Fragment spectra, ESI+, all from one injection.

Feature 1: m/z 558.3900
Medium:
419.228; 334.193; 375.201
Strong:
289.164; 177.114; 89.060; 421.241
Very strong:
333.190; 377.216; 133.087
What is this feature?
Low-mass fragments fit 133.087 C6H13O3+, 89.060 C4H9O2+. Possible markers: 133.087 (polyethylene glycol unit), 89.060 (polyethylene glycol unit). Observed at 8.9 min.

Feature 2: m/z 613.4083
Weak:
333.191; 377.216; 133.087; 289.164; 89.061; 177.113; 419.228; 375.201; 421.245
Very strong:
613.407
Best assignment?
Low-mass fragments fit 89.061 C4H9O2+. Possible markers: 89.061 (polyethylene glycol unit). Observed at 8.8 min.

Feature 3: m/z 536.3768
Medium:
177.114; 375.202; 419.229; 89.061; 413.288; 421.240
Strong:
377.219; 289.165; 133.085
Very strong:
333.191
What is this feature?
No confident match or formula. Observed at 8.9 min.

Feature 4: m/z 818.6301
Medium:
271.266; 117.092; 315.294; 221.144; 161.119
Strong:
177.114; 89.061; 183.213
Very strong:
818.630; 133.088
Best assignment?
Not annotated. Observed at 8.6 min.

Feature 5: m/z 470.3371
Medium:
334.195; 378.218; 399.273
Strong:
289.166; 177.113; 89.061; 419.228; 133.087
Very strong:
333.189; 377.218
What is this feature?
Low-mass fragments fit 133.087 C6H13O3+. Possible markers: 133.087 (polyethylene glycol unit). Observed at 9.0 min.

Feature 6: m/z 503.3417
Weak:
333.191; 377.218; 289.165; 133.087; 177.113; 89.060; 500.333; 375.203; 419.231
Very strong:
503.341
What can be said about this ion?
Low-mass fragments fit 89.060 C4H9O2+. Possible markers: 89.060 (polyethylene glycol unit). Observed at 9.0 min.

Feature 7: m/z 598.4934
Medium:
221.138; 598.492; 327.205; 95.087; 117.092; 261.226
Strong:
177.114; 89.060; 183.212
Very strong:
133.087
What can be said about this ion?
Low-mass fragments fit 89.060 C4H9O2+. Possible markers: 89.060 (polyethylene glycol unit). Observed at 8.8 min.

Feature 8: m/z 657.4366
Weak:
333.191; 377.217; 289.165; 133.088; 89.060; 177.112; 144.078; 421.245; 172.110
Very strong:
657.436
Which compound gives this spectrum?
Low-mass fragments fit 89.060 C4H9O2+. Possible markers: 89.060 (polyethylene glycol unit). Observed at 8.8 min.

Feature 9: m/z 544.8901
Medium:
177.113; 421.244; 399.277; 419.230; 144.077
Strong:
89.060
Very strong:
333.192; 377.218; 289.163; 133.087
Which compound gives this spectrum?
Low-mass fragments fit 133.087 C6H13O3+, 89.060 C4H9O2+. Possible markers: 133.087 (polyethylene glycol unit), 89.060 (polyethylene glycol unit). Observed at 8.9 min.

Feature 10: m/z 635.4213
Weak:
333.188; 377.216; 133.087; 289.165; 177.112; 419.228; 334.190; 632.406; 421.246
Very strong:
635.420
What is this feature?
Low-mass fragments fit 133.087 C6H13O3+. Possible markers: 133.087 (polyethylene glycol unit). Observed at 8.8 min.

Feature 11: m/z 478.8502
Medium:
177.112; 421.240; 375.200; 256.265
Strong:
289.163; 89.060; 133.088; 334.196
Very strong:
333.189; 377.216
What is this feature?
Low-mass fragments fit 89.060 C4H9O2+. Possible markers: 89.060 (polyethylene glycol unit). Observed at 9.0 min.

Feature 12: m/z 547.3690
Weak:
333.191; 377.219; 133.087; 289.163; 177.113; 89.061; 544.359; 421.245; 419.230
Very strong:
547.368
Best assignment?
Low-mass fragments fit 133.087 C6H13O3+, 89.061 C4H9O2+. Possible markers: 133.087 (polyethylene glycol unit), 89.061 (polyethylene glycol unit). Observed at 8.9 min.

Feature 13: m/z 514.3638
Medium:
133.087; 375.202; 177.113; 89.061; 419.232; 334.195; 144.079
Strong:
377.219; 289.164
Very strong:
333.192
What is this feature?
No annotation. Observed at 8.9 min.

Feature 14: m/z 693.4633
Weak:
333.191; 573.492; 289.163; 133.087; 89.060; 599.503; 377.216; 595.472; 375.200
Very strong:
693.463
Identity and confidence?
Low-mass fragments fit 89.060 C4H9O2+. Possible markers: 89.060 (polyethylene glycol unit). Observed at 9.1 min.

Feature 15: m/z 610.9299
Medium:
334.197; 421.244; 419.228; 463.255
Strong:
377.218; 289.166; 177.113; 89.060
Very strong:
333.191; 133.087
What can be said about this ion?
Low-mass fragments fit 133.087 C6H13O3+, 89.060 C4H9O2+. Possible markers: 133.087 (polyethylene glycol unit), 89.060 (polyethylene glycol unit). Observed at 8.8 min.

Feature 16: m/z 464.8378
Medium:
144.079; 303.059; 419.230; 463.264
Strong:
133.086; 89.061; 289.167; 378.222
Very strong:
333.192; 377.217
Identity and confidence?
Not annotated. Observed at 8.5 min.

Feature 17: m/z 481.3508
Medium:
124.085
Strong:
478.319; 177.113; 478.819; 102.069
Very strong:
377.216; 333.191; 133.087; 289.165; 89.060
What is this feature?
Low-mass fragments fit 133.087 C6H13O3+, 89.060 C4H9O2+. Possible markers: 133.087 (polyethylene glycol unit), 89.060 (polyethylene glycol unit). Observed at 9.0 min.

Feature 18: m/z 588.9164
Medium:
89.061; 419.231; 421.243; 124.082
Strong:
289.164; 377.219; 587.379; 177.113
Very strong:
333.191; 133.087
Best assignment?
Low-mass fragments fit 89.061 C4H9O2+. Possible markers: 89.061 (polyethylene glycol unit). Observed at 8.8 min.

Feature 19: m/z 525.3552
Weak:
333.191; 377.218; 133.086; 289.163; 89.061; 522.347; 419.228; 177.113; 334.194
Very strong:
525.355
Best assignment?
Low-mass fragments fit 133.086 C6H13O3+, 89.061 C4H9O2+. Possible markers: 133.086 (polyethylene glycol unit), 89.061 (polyethylene glycol unit). Observed at 8.9 min.

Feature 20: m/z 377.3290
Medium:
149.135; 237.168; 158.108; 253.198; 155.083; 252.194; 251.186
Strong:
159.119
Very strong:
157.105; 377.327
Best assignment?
Unknown. Observed at 8.3 min.

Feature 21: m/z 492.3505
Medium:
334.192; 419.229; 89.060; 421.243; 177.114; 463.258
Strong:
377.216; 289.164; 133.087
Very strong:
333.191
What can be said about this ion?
Low-mass fragments fit 133.087 C6H13O3+, 89.060 C4H9O2+. Possible markers: 133.087 (polyethylene glycol unit), 89.060 (polyethylene glycol unit). Observed at 9.0 min.

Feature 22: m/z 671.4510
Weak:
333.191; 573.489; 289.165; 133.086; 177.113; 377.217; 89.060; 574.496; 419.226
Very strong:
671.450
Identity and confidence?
Low-mass fragments fit 133.086 C6H13O3+, 89.060 C4H9O2+. Possible markers: 133.086 (polyethylene glycol unit), 89.060 (polyethylene glycol unit). Observed at 9.1 min.

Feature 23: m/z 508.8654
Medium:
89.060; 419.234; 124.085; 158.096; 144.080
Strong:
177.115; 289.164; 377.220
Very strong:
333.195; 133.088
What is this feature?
Low-mass fragments fit 158.096 C11H12N+, 89.060 C4H9O2+. Possible markers: 89.060 (polyethylene glycol unit). Observed at 8.5 min.

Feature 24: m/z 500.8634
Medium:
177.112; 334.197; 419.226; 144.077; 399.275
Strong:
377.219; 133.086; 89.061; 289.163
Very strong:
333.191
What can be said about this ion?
Unknown. Observed at 9.0 min.

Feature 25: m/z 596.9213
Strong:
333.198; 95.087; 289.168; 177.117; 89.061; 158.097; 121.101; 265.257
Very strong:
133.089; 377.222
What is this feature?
Low-mass fragments fit 158.097 C11H12N+, 121.101 C9H13+. Observed at 8.4 min.

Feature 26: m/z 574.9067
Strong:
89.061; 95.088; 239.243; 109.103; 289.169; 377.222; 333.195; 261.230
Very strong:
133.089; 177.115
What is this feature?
No confident match or formula. Observed at 8.4 min.

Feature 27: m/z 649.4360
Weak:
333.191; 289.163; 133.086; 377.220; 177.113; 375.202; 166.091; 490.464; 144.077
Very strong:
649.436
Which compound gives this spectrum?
Low-mass fragments fit 133.086 C6H13O3+. Possible markers: 133.086 (polyethylene glycol unit). Observed at 9.1 min.

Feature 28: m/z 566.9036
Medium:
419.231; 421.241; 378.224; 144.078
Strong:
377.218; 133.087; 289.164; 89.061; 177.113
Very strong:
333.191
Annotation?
Low-mass fragments fit 133.087 C6H13O3+. Possible markers: 133.087 (polyethylene glycol unit). Observed at 8.9 min.

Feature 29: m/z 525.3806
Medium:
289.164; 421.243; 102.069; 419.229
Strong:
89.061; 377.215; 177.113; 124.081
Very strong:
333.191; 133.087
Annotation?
Low-mass fragments fit 133.087 C6H13O3+, 89.061 C4H9O2+. Possible markers: 133.087 (polyethylene glycol unit), 89.061 (polyethylene glycol unit). Observed at 8.9 min.

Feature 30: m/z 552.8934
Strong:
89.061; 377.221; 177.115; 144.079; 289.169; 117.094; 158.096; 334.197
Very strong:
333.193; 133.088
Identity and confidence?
Low-mass fragments fit 158.096 C11H12N+. Observed at 8.4 min.

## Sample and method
Source given for the study: food metagenome
Acquired on: maXis
Preparation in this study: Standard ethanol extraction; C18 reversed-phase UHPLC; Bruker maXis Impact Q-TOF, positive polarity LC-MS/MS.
This injection: extract: ethanol; method: C18 RP-UHPLC, positive mode, maXis Impact; treatment: cooked
Dataset: GFOP - Food - Plate12 fruit vegetable
